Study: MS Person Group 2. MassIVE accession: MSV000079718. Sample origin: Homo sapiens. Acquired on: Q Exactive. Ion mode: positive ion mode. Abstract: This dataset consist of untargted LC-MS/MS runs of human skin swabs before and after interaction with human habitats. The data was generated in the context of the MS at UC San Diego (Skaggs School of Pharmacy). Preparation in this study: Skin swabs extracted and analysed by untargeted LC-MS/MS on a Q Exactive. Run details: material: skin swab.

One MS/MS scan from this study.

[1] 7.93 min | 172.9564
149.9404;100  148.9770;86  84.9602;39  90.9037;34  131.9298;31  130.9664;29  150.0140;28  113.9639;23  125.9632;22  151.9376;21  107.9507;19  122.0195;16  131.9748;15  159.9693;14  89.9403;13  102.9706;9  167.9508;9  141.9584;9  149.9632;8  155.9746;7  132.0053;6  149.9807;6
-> Likely inorganic or metal-containing ion.
